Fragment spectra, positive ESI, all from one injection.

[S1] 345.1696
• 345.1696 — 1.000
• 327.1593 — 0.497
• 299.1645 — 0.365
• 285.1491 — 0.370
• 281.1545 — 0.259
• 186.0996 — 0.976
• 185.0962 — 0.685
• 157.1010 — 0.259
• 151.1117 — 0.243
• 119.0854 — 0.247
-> Composition C20H25O5+; not identified further. It comes off at 8.2 min.
Peak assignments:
- 345.1696 = C20H25O5+ (precursor)
- 327.1593 = C20H23O4+ (loss of H2O)
- 299.1645 = C19H23O3+ (loss of CH2O2)
- 285.1491 = C18H21O3+ (loss of C2H4O2)
- 281.1545 = C19H21O2+ (loss of CH2O2 + H2O)
- 185.0962 = C13H13O+
- 157.1010 = C12H13+
- 151.1117 = C10H15O+
- 119.0854 = C9H11+

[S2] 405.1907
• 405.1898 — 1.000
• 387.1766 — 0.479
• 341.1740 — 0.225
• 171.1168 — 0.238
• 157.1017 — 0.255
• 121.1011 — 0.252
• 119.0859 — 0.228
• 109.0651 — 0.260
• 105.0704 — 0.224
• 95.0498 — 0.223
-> Likely formula C22H28O7 ([M+H]+, ion C22H29O7+). It comes off at 8.2 min.
Peak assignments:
- 405.1898 = C22H29O7+ (precursor)
- 171.1168 = C13H15+
- 157.1017 = C12H13+
- 121.1011 = C9H13+
- 119.0859 = C9H11+
- 109.0651 = C7H9O+
- 105.0704 = C8H9+
- 95.0498 = C6H7O+

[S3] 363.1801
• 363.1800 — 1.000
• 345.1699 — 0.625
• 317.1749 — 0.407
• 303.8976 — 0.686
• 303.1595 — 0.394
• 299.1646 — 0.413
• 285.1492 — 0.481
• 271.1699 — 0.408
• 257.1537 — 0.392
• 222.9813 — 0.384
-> Likely formula C20H26O6 ([M+H]+, ion C20H27O6+). It comes off at 8.3 min.
Peak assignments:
- 363.1800 = C20H27O6+ (precursor)
- 345.1699 = C20H25O5+ (loss of H2O)
- 317.1749 = C19H25O4+ (loss of CH2O2)
- 303.1595 = C18H23O4+ (loss of C2H4O2)
- 299.1646 = C19H23O3+ (loss of CH2O2 + H2O)
- 285.1492 = C18H21O3+ (loss of C2H6O3)
- 271.1699 = C18H23O2+ (loss of C2H4O4)
- 257.1537 = C17H21O2+

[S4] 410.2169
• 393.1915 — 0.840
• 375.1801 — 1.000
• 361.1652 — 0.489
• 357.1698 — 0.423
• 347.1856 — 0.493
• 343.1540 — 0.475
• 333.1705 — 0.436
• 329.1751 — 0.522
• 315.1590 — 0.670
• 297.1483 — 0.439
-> Likely formula C21H28O7 ([M+NH4]+, ion C21H32NO7+). This scan alone may not settle the call. It comes off at 8.3 min.
Peak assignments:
- 393.1915 = C21H29O7+ (loss of NH3)
- 375.1801 = C21H27O6+ (loss of H2O + NH3)
- 361.1652 = C20H25O6+ (loss of CH7NO)
- 357.1698 = C21H25O5+ (loss of 2 H2O + NH3)
- 347.1856 = C20H27O5+ (loss of CH5NO2)
- 343.1540 = C20H23O5+ (loss of CH9NO2)
- 333.1705 = C19H25O5+ (loss of C2H7NO2)
- 329.1751 = C20H25O4+ (loss of CH7NO3)
- 315.1590 = C19H23O4+ (loss of C2H9NO3)
- 297.1483 = C19H21O3+

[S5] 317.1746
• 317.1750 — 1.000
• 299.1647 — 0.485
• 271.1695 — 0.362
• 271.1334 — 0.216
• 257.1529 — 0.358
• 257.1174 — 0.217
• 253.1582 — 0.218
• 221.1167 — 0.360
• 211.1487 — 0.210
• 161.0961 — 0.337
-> Likely formula C19H24O4 ([M+H]+, ion C19H25O4+). It comes off at 8.3 min.
Peak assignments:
- 317.1750 = C19H25O4+ (precursor)
- 299.1647 = C19H23O3+ (loss of H2O)
- 271.1695 = C18H23O2+ (loss of CH2O2)
- 271.1334 = C17H19O3+ (loss of C2H6O)
- 257.1174 = C16H17O3+ (loss of C3H8O)
- 221.1167 = C13H17O3+ (loss of C6H8O)
- 211.1487 = C16H19+
- 161.0961 = C11H13O+

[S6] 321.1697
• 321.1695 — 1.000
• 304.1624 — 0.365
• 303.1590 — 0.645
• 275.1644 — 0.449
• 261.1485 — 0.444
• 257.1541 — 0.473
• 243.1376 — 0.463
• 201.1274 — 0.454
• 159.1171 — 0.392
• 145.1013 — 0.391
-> Likely formula C18H24O5 ([M+H]+, ion C18H25O5+). It comes off at 8.3 min.
Peak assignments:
- 321.1695 = C18H25O5+ (precursor)
- 303.1590 = C18H23O4+ (loss of H2O)
- 275.1644 = C17H23O3+ (loss of CH2O2)
- 261.1485 = C16H21O3+ (loss of C2H4O2)
- 257.1541 = C17H21O2+ (loss of CH2O2 + H2O)
- 243.1376 = C16H19O2+ (loss of C2H6O3)
- 201.1274 = C14H17O+
- 159.1171 = C12H15+

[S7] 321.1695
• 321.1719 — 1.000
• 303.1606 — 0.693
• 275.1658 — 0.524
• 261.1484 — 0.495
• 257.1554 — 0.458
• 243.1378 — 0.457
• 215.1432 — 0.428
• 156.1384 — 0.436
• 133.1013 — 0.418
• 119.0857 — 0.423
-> Likely formula C18H24O5 ([M+H]+, ion C18H25O5+). It comes off at 8.5 min.
Peak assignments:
- 321.1719 = C18H25O5+ (precursor)
- 303.1606 = C18H23O4+ (loss of H2O)
- 261.1484 = C16H21O3+ (loss of C2H4O2)
- 243.1378 = C16H19O2+ (loss of C2H6O3)
- 215.1432 = C15H19O+
- 133.1013 = C10H13+
- 119.0857 = C9H11+

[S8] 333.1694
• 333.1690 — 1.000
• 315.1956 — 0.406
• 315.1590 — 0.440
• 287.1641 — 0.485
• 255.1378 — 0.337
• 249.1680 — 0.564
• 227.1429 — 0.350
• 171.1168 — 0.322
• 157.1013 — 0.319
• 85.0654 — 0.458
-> Composition C19H25O5+; not identified further. It comes off at 8.5 min.
Peak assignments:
- 333.1690 = C19H25O5+ (precursor)
- 315.1590 = C19H23O4+ (loss of H2O)
- 287.1641 = C18H23O3+ (loss of CH2O2)
- 255.1378 = C17H19O2+ (loss of C2H6O3)
- 227.1429 = C16H19O+
- 171.1168 = C13H15+
- 157.1013 = C12H13+
- 85.0654 = C5H9O+

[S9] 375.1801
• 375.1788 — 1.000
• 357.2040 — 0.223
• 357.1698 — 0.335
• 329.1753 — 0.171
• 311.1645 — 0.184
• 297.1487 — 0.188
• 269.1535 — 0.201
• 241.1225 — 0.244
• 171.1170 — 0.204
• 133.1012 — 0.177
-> Likely formula C21H26O6 ([M+H]+, ion C21H27O6+). It comes off at 8.5 min.
Peak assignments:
- 375.1788 = C21H27O6+ (precursor)
- 357.1698 = C21H25O5+ (loss of H2O)
- 329.1753 = C20H25O4+ (loss of CH2O2)
- 311.1645 = C20H23O3+ (loss of CH2O2 + H2O)
- 297.1487 = C19H21O3+ (loss of C2H6O3)
- 269.1535 = C18H21O2+
- 241.1225 = C16H17O2+
- 171.1170 = C13H15+
- 133.1012 = C10H13+

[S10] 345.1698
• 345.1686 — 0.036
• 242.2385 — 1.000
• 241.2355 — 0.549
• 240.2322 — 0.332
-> Composition C20H25O5+; not identified further. This scan alone may not settle the call. Much of the strong signal is not assigned to this ion. It comes off at 8.5 min.

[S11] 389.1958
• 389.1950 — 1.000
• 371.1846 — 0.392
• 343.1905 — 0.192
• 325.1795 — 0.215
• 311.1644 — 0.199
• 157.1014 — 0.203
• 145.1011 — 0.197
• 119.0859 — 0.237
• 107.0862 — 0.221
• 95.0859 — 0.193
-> Composition C22H29O6+; not identified further. It comes off at 8.5 min.
Peak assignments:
- 389.1950 = C22H29O6+ (precursor)
- 343.1905 = C21H27O4+ (loss of CH2O2)
- 325.1795 = C21H25O3+ (loss of CH2O2 + H2O)
- 311.1644 = C20H23O3+ (loss of C2H6O3)
- 157.1014 = C12H13+
- 119.0859 = C9H11+
- 107.0862 = C8H11+
- 95.0859 = C7H11+

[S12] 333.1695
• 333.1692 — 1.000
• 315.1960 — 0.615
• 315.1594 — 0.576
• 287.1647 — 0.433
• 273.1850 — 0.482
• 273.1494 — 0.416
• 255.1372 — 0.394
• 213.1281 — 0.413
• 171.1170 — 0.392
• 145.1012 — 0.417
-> Composition C19H25O5+; not identified further. It comes off at 8.7 min.
Peak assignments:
- 333.1692 = C19H25O5+ (precursor)
- 315.1594 = C19H23O4+ (loss of H2O)
- 287.1647 = C18H23O3+ (loss of CH2O2)
- 273.1494 = C17H21O3+ (loss of C2H4O2)
- 213.1281 = C15H17O+
- 171.1170 = C13H15+

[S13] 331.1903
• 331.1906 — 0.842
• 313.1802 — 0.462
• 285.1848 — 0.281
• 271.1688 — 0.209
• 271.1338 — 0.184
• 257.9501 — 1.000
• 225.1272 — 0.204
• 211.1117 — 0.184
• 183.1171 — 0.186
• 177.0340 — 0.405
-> Composition C20H27O4+; not identified further. It comes off at 8.7 min.
Peak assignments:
- 331.1906 = C20H27O4+ (precursor)
- 313.1802 = C20H25O3+ (loss of H2O)
- 285.1848 = C19H25O2+ (loss of CH2O2)
- 271.1688 = C18H23O2+ (loss of C2H4O2)
- 271.1338 = C17H19O3+ (loss of C3H8O)
- 225.1272 = C16H17O+
- 211.1117 = C15H15O+
- 183.1171 = C14H15+

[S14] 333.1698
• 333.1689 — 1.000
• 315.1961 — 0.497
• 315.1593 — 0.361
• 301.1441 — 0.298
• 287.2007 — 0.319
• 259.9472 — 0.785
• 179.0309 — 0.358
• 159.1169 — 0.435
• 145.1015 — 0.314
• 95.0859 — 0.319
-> Composition C19H25O5+; not identified further. It comes off at 8.8 min.
Peak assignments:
- 333.1689 = C19H25O5+ (precursor)
- 315.1593 = C19H23O4+ (loss of H2O)
- 301.1441 = C18H21O4+ (loss of CH4O)
- 159.1169 = C12H15+
- 95.0859 = C7H11+

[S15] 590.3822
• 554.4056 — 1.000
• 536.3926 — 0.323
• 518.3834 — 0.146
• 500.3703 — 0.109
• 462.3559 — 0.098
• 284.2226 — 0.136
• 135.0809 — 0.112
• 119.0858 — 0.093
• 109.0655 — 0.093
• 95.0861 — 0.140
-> Losses from the precursor: HCl to 554.4056. Fragments with one fitting formula: 135.0809 C9H11O+, 119.0858 C9H11+, 95.0861 C7H11+. It comes off at 8.8 min.

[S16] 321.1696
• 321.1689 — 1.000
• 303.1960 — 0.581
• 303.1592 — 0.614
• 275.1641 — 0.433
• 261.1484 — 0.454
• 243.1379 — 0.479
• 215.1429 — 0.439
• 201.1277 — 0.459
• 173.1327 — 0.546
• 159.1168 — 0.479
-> Likely formula C18H24O5 ([M+H]+, ion C18H25O5+). It comes off at 8.8 min.
Peak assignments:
- 321.1689 = C18H25O5+ (precursor)
- 303.1592 = C18H23O4+ (loss of H2O)
- 275.1641 = C17H23O3+ (loss of CH2O2)
- 261.1484 = C16H21O3+ (loss of C2H4O2)
- 243.1379 = C16H19O2+ (loss of C2H6O3)
- 215.1429 = C15H19O+
- 201.1277 = C14H17O+
- 173.1327 = C13H17+
- 159.1168 = C12H15+

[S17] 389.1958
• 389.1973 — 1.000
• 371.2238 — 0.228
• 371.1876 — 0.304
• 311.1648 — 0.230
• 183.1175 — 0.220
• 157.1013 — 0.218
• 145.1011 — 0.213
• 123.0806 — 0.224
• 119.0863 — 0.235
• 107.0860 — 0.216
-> Composition C22H29O6+; not identified further. It comes off at 8.9 min.
Structure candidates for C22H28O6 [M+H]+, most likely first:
- Quassin, COC1=CC(C)C2CC3OC(=O)CC4C(C)=C(OC)C(=O)C(C2(C)C1=O)C34C, p=45%
- COC1=CC(C)C2CC3OC(=O)C=C4C(C)C5OCOC5C(C43C)C2(C)C1=O, p=9%
- other, p=46%
Peak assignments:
- 389.1973 = C22H29O6+ (precursor)
- 311.1648 = C20H23O3+ (loss of C2H6O3)
- 183.1175 = C14H15+
- 157.1013 = C12H13+
- 123.0806 = C8H11O+
- 119.0863 = C9H11+
- 107.0860 = C8H11+

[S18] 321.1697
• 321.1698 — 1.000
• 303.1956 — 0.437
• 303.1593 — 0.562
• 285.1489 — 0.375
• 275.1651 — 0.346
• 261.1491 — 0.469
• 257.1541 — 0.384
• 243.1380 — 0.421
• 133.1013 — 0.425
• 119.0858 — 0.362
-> Likely formula C18H24O5 ([M+H]+, ion C18H25O5+). It comes off at 8.9 min.
Peak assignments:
- 321.1698 = C18H25O5+ (precursor)
- 303.1593 = C18H23O4+ (loss of H2O)
- 285.1489 = C18H21O3+ (loss of 2 H2O)
- 275.1651 = C17H23O3+ (loss of CH2O2)
- 261.1491 = C16H21O3+ (loss of C2H4O2)
- 257.1541 = C17H21O2+ (loss of CH2O2 + H2O)
- 243.1380 = C16H19O2+ (loss of C2H6O3)
- 133.1013 = C10H13+
- 119.0858 = C9H11+

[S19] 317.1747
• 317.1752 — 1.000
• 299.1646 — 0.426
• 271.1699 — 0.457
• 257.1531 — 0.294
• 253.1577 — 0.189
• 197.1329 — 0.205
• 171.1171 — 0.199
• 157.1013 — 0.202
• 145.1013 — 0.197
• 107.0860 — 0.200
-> Likely formula C19H24O4 ([M+H]+, ion C19H25O4+). It comes off at 9.0 min.
Peak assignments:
- 317.1752 = C19H25O4+ (precursor)
- 299.1646 = C19H23O3+ (loss of H2O)
- 271.1699 = C18H23O2+ (loss of CH2O2)
- 197.1329 = C15H17+
- 171.1171 = C13H15+
- 157.1013 = C12H13+
- 107.0860 = C8H11+

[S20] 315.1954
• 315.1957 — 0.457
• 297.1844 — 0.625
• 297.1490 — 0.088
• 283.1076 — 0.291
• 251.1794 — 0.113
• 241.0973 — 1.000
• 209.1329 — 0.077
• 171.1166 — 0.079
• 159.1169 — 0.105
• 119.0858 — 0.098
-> Composition C20H27O3+; not identified further. It comes off at 9.1 min.

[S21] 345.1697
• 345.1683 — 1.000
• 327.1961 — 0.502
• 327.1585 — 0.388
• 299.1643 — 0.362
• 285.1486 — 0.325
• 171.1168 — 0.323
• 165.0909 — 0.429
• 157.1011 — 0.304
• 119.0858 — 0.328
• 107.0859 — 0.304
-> Composition C20H25O5+; not identified further. It comes off at 9.3 min.
Peak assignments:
- 345.1683 = C20H25O5+ (precursor)
- 299.1643 = C19H23O3+ (loss of CH2O2)
- 285.1486 = C18H21O3+ (loss of C2H4O2)
- 171.1168 = C13H15+
- 165.0909 = C10H13O2+
- 157.1011 = C12H13+
- 119.0858 = C9H11+
- 107.0859 = C8H11+

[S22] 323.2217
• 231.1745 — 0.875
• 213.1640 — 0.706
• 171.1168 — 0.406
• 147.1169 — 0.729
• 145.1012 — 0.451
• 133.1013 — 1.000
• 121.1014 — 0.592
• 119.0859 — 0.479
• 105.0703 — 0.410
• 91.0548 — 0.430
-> A weak lead: MG 16:4, C19H30O4, [M+H]+. It comes off at 9.3 min.
Peak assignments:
- 231.1745 = C16H23O+ (loss of C3H8O3)
- 213.1640 = C16H21+
- 171.1168 = C13H15+
- 147.1169 = C11H15+
- 133.1013 = C10H13+
- 121.1014 = C9H13+
- 119.0859 = C9H11+
- 105.0703 = C8H9+
- 91.0548 = C7H7+

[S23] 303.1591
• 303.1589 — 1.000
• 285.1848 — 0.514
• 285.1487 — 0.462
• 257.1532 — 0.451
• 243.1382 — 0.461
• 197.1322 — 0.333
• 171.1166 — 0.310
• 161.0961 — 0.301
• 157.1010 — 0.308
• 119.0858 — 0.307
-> Composition C18H23O4+; not identified further. It comes off at 9.5 min.
Peak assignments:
- 303.1589 = C18H23O4+ (precursor)
- 285.1487 = C18H21O3+ (loss of H2O)
- 257.1532 = C17H21O2+ (loss of CH2O2)
- 243.1382 = C16H19O2+ (loss of C2H4O2)
- 197.1322 = C15H17+
- 171.1166 = C13H15+
- 161.0961 = C11H13O+
- 157.1010 = C12H13+
- 119.0858 = C9H11+

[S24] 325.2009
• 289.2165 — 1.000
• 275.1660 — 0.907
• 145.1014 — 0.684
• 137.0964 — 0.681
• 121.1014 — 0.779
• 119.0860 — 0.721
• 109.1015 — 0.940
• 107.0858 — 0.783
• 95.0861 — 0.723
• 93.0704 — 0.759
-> Tentative composition C18H29O5+. It comes off at 9.9 min.
Peak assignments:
- 137.0964 = C9H13O+
- 121.1014 = C9H13+
- 119.0860 = C9H11+
- 109.1015 = C8H13+
- 107.0858 = C8H11+
- 95.0861 = C7H11+
- 93.0704 = C7H9+

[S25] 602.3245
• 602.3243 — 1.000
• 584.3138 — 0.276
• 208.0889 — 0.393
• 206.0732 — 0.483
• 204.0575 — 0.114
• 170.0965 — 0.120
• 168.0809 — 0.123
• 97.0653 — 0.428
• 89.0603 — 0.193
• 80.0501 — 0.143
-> Tentative formulas, best first: C33H49NO7P+ (96% of fragment height). Assuming C33H49NO7P+: assigned ions: 584.3138 C33H47NO6P+, 170.0965 C12H12N+, 168.0809 C12H10N+, 97.0653 C6H9O+, 80.0501 C5H6N+. It comes off at 10.0 min.

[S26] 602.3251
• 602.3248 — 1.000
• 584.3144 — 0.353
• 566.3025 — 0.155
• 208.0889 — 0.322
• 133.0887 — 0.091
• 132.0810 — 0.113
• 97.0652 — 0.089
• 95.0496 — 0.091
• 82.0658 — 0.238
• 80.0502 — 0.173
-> Fragments with one fitting formula: 132.0810 C9H10N+, 97.0652 C6H9O+, 95.0496 C6H7O+. It comes off at 10.1 min.

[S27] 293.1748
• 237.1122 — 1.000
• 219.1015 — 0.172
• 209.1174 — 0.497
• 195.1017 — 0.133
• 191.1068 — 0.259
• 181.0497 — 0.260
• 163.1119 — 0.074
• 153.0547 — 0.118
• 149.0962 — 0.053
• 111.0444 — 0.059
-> Likely formula C17H24O4 ([M+H]+, ion C17H25O4+). It comes off at 10.2 min.
Peak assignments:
- 237.1122 = C13H17O4+ (loss of C4H8)
- 219.1015 = C13H15O3+ (loss of C4H10O)
- 209.1174 = C12H17O3+ (loss of C5H8O)
- 195.1017 = C11H15O3+ (loss of C6H10O)
- 191.1068 = C12H15O2+
- 181.0497 = C9H9O4+
- 163.1119 = C11H15O+
- 153.0547 = C8H9O3+
- 149.0962 = C10H13O+
- 111.0444 = C6H7O2+

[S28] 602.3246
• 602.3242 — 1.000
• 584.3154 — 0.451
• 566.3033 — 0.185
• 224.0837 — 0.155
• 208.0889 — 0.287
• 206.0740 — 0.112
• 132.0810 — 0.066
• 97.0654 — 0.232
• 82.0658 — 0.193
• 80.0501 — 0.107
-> Losses from the precursor: H2O to 584.3154. Fragments with one fitting formula: 132.0810 C9H10N+, 97.0654 C6H9O+, 80.0501 C5H6N+. Tentative formulas, best first: C34H49ClNO6+ (93% of fragment height). It comes off at 10.2 min.

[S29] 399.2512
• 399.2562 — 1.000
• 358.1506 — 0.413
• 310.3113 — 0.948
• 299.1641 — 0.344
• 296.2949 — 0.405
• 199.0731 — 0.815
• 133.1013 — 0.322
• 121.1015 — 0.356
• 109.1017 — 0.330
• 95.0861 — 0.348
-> Fragments with one fitting formula: 133.1013 C10H13+, 121.1015 C9H13+, 109.1017 C8H13+, 95.0861 C7H11+. It comes off at 10.5 min.

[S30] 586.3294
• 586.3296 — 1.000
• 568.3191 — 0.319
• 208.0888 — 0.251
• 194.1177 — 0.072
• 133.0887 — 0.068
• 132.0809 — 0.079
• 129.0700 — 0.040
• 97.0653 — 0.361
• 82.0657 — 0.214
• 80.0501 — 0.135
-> Losses from the precursor: H2O to 568.3191. Tentative formulas, best first: C33H49NO6P+ (97% of fragment height). Assuming C33H49NO6P+: peaks explained: 568.3191 C33H47NO5P+, 194.1177 C11H16NO2+, 132.0809 C9H10N+, 129.0700 C10H9+, 97.0653 C6H9O+, 82.0657 C5H8N+, 80.0501 C5H6N+. It comes off at 10.6 min.

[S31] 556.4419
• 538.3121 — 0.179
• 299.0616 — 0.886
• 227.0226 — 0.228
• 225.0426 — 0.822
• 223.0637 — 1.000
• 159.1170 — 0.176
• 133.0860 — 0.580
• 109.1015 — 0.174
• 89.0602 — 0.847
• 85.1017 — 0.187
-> Likely formula C28H58O9 ([M+NH4]+, ion C28H62NO9+). Likely class: Organooxygen compounds. It comes off at 10.6 min.
Structure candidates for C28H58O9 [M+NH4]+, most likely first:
- Octaethylene glycol monododecyl ether, CCCCCCCCCCCCOCCOCCOCCOCCOCCOCCOCCOCCO, p=50%
- other, p=50%
Peak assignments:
- 159.1170 = C12H15+
- 133.0860 = C6H13O3+
- 109.1015 = C8H13+
- 89.0602 = C4H9O2+
- 85.1017 = C6H13+

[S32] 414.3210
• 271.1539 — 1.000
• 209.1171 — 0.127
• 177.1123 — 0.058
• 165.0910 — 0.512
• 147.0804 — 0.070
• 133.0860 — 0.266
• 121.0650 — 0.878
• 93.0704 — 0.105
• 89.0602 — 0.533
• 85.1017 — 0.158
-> Likely formula C23H40O5 ([M+NH4]+, ion C23H44NO5+). It comes off at 10.6 min.
Structure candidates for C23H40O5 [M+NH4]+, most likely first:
- CCCCCCC(C)(C)c1ccc(OCCOCCOCCOCCO)cc1, p=30%
- other, p=70%
Peak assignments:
- 271.1539 = C14H23O5+
- 209.1171 = C12H17O3+
- 165.0910 = C10H13O2+
- 147.0804 = C10H11O+
- 121.0650 = C8H9O+
- 93.0704 = C7H9+
- 85.1017 = C6H13+

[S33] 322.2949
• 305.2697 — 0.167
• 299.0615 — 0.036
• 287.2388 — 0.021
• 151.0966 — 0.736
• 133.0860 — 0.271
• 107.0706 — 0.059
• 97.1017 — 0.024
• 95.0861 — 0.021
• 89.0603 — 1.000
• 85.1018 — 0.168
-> Tentatively 2-[2-(2-undecoxyethoxy)ethoxy]ethanol, CCCCCCCCCCCOCCOCCOCCO or a related isomer (C17H36O4, [M+NH4]+). It comes off at 10.7 min.
Structure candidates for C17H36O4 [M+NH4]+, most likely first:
- 2-[2-(2-undecoxyethoxy)ethoxy]ethanol, CCCCCCCCCCCOCCOCCOCCO, p=69%
- 2-[2-[2-(9-methyldecoxy)ethoxy]ethoxy]ethanol, CC(C)CCCCCCCCOCCOCCOCCO, p=7%
- other, p=24%
Peak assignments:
- 305.2697 = C17H37O4+ (loss of NH3)
- 151.0966 = C6H15O4+
- 107.0706 = C4H11O3+
- 85.1018 = C6H13+

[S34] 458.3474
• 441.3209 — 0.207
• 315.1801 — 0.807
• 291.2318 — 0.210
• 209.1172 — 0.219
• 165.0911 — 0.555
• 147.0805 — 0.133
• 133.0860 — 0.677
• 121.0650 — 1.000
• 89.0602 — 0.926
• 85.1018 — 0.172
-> Tentatively CCCCCCCCCc1ccc(OCCOCCOCCOCCOCCO)cc1 or a related isomer (C25H44O6, [M+NH4]+). It comes off at 10.7 min.
Structure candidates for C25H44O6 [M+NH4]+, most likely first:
- CCCCCCC(C)(C)c1ccc(OCCOCCOCCOCCOCCO)cc1, p=28%
- CCCCCCCCCc1ccc(OCCOCCOCCOCCOCCO)cc1, p=14%
- other, p=58%
Peak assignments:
- 441.3209 = C25H45O6+ (loss of NH3)
- 315.1801 = C16H27O6+
- 209.1172 = C12H17O3+
- 165.0911 = C10H13O2+
- 147.0805 = C10H11O+
- 121.0650 = C8H9O+
- 85.1018 = C6H13+

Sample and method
Source given for the study: environmental samples
Acquired on: Q Exactive
Preparation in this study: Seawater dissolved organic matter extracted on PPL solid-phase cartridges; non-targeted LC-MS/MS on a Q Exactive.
This injection: setting: California Current Ecosystem, summer 2019; material: seawater dissolved organic matter, PPL extract; extract: PPL solid-phase extraction
Project: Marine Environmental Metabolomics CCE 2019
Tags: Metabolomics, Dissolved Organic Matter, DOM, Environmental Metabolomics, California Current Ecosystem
